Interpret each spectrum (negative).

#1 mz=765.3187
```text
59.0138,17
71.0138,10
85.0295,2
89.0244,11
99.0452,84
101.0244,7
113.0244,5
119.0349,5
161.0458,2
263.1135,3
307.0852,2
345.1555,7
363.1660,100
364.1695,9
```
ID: Tentative composition C34H53O19-. Collision energy 27.5.

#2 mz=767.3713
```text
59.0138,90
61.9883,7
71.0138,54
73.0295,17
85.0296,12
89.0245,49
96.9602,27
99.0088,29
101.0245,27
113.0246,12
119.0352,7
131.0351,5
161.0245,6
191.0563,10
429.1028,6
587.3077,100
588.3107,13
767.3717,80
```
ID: Losses from the precursor: C6H12O6 to 587.3077. Tentative composition C35H59O18-. Collision energy 27.5.

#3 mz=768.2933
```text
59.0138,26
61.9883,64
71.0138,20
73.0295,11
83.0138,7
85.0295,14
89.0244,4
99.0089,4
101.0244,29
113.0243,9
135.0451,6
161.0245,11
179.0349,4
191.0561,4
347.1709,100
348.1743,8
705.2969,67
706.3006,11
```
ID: By mass alone: 101.0244 C4H5O3-, 85.0295 C4H5O2-, 73.0295 C3H5O2-, 71.0138 C3H3O2-, 59.0138 C2H3O2-. Collision energy 27.5.

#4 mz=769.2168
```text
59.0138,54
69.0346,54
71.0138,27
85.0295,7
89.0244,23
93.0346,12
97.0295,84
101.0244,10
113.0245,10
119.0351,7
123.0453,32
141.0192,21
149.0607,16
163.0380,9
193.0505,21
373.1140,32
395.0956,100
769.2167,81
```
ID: By mass alone: 123.0453 C7H7O2-, 97.0295 C5H5O2-, 71.0138 C3H3O2-, 69.0346 C4H5O-, 59.0138 C2H3O2-. Collision energy 27.5.

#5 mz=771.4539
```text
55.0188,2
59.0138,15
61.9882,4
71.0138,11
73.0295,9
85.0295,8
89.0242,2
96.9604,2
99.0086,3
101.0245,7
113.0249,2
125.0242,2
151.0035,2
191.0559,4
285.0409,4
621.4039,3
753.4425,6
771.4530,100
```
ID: Tentative composition C40H67O14-. Collision energy 27.5.

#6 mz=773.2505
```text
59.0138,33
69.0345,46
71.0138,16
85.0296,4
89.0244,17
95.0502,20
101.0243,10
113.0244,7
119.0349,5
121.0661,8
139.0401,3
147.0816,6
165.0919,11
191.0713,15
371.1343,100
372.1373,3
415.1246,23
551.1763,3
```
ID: Tentative composition C34H45O20-. Collision energy 27.5.

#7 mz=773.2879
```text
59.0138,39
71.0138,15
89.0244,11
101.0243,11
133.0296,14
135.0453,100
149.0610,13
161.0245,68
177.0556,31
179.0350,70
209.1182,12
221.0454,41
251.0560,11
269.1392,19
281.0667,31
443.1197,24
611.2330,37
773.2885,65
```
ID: Likely formula C35H50O19 ([M-H]-, ion C35H49O19-). Collision energy 27.5.

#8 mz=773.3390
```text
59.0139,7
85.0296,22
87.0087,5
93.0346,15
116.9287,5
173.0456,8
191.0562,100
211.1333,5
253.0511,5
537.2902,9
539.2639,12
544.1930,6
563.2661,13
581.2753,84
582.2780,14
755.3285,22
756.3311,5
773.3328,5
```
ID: Losses from the precursor: H2O to 755.3285. By mass alone: 93.0346 C6H5O-, 87.0087 C3H3O3-, 85.0296 C4H5O2-, 59.0139 C2H3O2-. Often a marker: 93.0346 (phenolate); isomers are possible. Collision energy 27.5.

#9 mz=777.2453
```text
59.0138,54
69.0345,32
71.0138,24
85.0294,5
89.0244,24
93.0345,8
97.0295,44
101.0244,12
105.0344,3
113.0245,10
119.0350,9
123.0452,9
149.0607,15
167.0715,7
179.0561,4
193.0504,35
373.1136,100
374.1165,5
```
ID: Tentative composition C33H45O21-. Collision energy 27.5.

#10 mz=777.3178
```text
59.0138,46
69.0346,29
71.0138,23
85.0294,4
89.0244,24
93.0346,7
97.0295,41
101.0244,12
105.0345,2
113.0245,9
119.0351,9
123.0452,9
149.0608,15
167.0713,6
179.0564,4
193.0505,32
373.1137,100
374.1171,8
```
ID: By mass alone: 97.0295 C5H5O2-, 89.0244 C3H5O3-, 71.0138 C3H3O2-, 69.0346 C4H5O-, 59.0138 C2H3O2-. Often a marker: 89.0244 (lactate); isomers are possible. Collision energy 27.5.

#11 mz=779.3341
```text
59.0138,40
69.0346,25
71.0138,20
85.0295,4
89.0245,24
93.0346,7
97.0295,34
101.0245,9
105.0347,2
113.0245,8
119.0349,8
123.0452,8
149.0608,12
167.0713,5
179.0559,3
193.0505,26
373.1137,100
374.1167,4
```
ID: By mass alone: 97.0295 C5H5O2-, 89.0245 C3H5O3-, 71.0138 C3H3O2-, 69.0346 C4H5O-, 59.0138 C2H3O2-. Often a marker: 89.0245 (lactate); isomers are possible. Collision energy 27.5.

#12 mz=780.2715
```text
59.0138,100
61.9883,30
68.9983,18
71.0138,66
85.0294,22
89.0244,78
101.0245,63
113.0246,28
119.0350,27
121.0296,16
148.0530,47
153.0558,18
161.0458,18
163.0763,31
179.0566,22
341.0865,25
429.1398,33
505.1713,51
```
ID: By mass alone: 113.0246 C5H5O3-, 101.0245 C4H5O3-, 89.0244 C3H5O3-, 71.0138 C3H3O2-, 59.0138 C2H3O2-. Often a marker: 113.0246 (hexuronic acid or hexose fragment), 89.0244 (lactate); isomers are possible. Collision energy 27.5.

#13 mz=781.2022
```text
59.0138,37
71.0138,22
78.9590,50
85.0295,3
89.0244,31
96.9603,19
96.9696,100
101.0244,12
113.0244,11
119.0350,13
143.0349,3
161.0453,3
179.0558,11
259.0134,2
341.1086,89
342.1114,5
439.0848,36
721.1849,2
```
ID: By mass alone: 119.0350 C4H7O4-, 101.0244 C4H5O3-, 89.0244 C3H5O3-, 71.0138 C3H3O2-, 59.0138 C2H3O2-. Often a marker: 89.0244 (lactate); isomers are possible. Collision energy 27.5.

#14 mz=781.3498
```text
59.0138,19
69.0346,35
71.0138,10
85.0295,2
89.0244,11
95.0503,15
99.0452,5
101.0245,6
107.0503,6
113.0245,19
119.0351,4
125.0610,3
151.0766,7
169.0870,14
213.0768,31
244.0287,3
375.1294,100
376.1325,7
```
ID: By mass alone: 113.0245 C5H5O3-, 95.0503 C6H7O-, 89.0244 C3H5O3-, 69.0346 C4H5O-, 59.0138 C2H3O2-. Often a marker: 113.0245 (hexuronic acid or hexose fragment); isomers are possible. Collision energy 27.5.

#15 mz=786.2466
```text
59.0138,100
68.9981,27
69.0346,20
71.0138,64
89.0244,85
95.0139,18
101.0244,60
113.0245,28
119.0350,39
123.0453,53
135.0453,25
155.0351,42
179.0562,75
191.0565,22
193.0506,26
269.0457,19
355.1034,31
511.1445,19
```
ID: Tentative composition C34H44NO20-. Collision energy 27.5.

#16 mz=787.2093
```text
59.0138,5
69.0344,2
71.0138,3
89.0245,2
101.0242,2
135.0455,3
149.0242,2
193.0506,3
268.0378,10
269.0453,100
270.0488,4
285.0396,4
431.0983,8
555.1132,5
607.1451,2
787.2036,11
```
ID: Likely formula C37H40O19 ([M-H]-, ion C37H39O19-). Collision energy 27.5.

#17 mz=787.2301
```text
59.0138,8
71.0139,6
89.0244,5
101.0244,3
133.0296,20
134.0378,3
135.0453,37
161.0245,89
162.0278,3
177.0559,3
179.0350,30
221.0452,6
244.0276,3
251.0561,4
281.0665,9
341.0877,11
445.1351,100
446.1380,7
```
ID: By mass alone: 71.0139 C3H3O2-, 59.0138 C2H3O2-. Collision energy 27.5.

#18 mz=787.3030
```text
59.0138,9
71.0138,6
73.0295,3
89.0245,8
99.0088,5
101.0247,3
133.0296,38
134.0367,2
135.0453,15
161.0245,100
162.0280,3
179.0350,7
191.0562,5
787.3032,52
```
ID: By mass alone: 89.0245 C3H5O3-, 71.0138 C3H3O2-, 59.0138 C2H3O2-. Collision energy 27.5.

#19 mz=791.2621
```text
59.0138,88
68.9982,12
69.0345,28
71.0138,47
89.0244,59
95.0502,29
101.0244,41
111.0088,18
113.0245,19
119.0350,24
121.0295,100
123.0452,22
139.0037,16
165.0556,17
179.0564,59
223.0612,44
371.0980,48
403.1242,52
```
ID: By mass alone: 101.0244 C4H5O3-, 95.0502 C6H7O-, 89.0244 C3H5O3-, 71.0138 C3H3O2-, 59.0138 C2H3O2-. Often a marker: 89.0244 (lactate); isomers are possible. Collision energy 27.5.

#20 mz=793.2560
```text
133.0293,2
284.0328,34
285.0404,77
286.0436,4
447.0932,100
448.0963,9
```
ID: Likely formula C37H46O19 ([M-H]-, ion C37H45O19-). Collision energy 27.5.

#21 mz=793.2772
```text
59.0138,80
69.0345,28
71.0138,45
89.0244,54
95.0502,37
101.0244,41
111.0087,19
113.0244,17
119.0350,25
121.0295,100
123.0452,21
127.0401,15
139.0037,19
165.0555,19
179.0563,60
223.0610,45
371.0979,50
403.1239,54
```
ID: Likely formula C33H48O19 ([M+HCOO]-, ion C34H49O21-). Collision energy 27.5.

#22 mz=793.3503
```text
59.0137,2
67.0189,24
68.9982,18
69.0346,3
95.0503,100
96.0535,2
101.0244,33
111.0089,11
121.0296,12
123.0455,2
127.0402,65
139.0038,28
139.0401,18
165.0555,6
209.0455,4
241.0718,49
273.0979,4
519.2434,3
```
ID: By mass alone: 139.0401 C7H7O3-, 127.0402 C6H7O3-, 101.0244 C4H5O3-, 95.0503 C6H7O-, 67.0189 C4H3O-. Collision energy 27.5.

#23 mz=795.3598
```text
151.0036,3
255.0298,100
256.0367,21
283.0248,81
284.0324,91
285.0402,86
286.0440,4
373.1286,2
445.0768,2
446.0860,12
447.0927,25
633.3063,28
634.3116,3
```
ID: Tentative composition C43H55O14-. Collision energy 27.5.

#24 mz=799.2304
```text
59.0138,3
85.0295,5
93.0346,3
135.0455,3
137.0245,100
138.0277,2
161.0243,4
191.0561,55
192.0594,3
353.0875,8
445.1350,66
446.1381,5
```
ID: Likely formula C35H44O21 ([M-H]-, ion C35H43O21-). Collision energy 27.5.

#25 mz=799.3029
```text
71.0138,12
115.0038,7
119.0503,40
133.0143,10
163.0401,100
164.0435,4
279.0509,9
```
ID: Tentative composition C37H51O19-. Collision energy 27.5.
